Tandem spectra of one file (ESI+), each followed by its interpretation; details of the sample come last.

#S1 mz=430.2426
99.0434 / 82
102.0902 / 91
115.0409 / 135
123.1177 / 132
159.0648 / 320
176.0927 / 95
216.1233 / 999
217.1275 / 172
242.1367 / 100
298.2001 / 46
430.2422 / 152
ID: [M+H]+ of C21H35NO8, probably COC(=O)CCC(=O)OCCN1C(C)(C)CC(OC(=O)CCC(=O)OC)CC1(C)C. Likely class: Carboxylic acids and derivatives. Estimated probability 0.78. tR 4.2 min.
Ranked candidates for C21H35NO8 [M+H]+: 78% COC(=O)CCC(=O)OCCN1C(C)(C)CC(OC(=O)CCC(=O)OC)CC1(C)C; 22% none of these

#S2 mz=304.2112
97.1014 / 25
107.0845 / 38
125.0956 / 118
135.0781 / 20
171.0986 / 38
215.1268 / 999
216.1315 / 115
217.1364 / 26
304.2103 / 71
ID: Ion C15H30NO5+, likely [M]+ of C15H30NO5; structure open. Estimated probability 0.79. tR 3.9 min.
Ranked candidates for C15H30NO5 [M]+: 18% C[N+](C)(CCO)CCOC(=O)CCCCCCCC(=O)O (in silico); 82% none of these

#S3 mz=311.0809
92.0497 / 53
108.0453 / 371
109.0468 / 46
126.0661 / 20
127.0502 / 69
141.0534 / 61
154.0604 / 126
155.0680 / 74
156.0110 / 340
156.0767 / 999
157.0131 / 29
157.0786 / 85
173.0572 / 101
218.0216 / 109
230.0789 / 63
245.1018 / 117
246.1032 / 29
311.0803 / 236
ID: Assigned ions: 156.0767 C6H10N3O2+, 156.0110 C6H6NO2S+, 108.0453 C6H6NO+. [M+H]+ of C12H14N4O4S, probably Sulfadimethoxine, COc1cc(NS(=O)(=O)c2ccc(N)cc2)nc(OC)n1. Likely class: Benzene and substituted derivatives. Estimated probability 0.78. tR 4.9 min.
Ranked candidates for C12H14N4O4S [M+H]+: 78% Sulfadimethoxine, COc1cc(NS(=O)(=O)c2ccc(N)cc2)nc(OC)n1; 9% sulphamoprine, COc1cc(OC)nc(NS(=O)(=O)c2ccc(N)cc2)n1; 5% Sulfadoxine, COc1ncnc(NS(=O)(=O)c2ccc(N)cc2)c1OC; 8% none of these

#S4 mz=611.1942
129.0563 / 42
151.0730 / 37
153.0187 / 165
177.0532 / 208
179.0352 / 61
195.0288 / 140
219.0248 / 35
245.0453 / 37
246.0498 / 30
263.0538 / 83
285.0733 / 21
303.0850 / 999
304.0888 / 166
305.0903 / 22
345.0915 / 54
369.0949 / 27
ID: [M+H]+ of C28H34O15; a weak lead is Hesperidin, COc1ccc(C2CC(=O)c3c(O)cc(OC4OC(COC5OC(C)C(O)C(O)C5O)C(O)C(O)C4O)cc3O2)cc1O or something close to it. Likely class: Flavonoids. Estimated probability 0.52. tR 4.5 min.
Ranked candidates for C28H34O15 [M+H]+: 52% Hesperidin, COc1ccc(C2CC(=O)c3c(O)cc(OC4OC(COC5OC(C)C(O)C(O)C5O)C(O)C(O)C4O)cc3O2)cc1O; 15% Neohesperidin, COc1ccc(C2CC(=O)c3c(O)cc(OC4OC(CO)C(O)C(O)C4OC4OC(C)C(O)C(O)C4O)cc3O2)cc1O; 33% none of these

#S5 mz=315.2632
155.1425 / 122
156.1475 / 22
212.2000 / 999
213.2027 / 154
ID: [M+H]+ of C17H34N2O3; best candidate, uncertain: 2-[3-(decanoylamino)propyl-dimethylazaniumyl]acetate, CCCCCCCCCC(=O)NCCC[N+](C)(C)CC(=O)[O-]. Estimated probability 0.54. tR 5.5 min.
Ranked candidates for C17H34N2O3 [M+H]+: 54% 2-[3-(decanoylamino)propyl-dimethylazaniumyl]acetate, CCCCCCCCCC(=O)NCCC[N+](C)(C)CC(=O)[O-]; 46% none of these

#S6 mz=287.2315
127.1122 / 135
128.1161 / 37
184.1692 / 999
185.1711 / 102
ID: [M+H]+ of C15H30N2O3, probably carboxymethyl-dimethyl-[3-(octanoylamino)propyl]azanium, CCCCCCCC(=O)NCCC[N+](C)(C)CC(=O)[O-]. Estimated probability 0.82. tR 4.6 min.
Ranked candidates for C15H30N2O3 [M+H]+: 82% carboxymethyl-dimethyl-[3-(octanoylamino)propyl]azanium, CCCCCCCC(=O)NCCC[N+](C)(C)CC(=O)[O-]; 18% none of these

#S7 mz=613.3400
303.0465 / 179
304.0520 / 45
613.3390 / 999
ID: [M+Na]+ of C26H54O14; best candidate, uncertain: HO-PEG13-OH, OCCOCCOCCOCCOCCOCCOCCOCCOCCOCCOCCOCCOCCO. Another ion of the same compound would help confirm this. Estimated probability 0.69. tR 4.2 min.

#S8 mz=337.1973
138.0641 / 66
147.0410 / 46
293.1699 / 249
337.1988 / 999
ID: [M+H]+ of C15H24N6O3, probably C1CN(c2nc(N3CCOCC3)nc(N3CCOCC3)n2)CCO1. Estimated probability 0.76. tR 5.2 min.
Ranked candidates for C15H24N6O3 [M+H]+: 76% C1CN(c2nc(N3CCOCC3)nc(N3CCOCC3)n2)CCO1; 24% none of these

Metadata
Species named by the depositors: Homo sapiens
Instrument: maXis
Health: no asthma
Material: child mattress dust
Data set: Mattress Dust
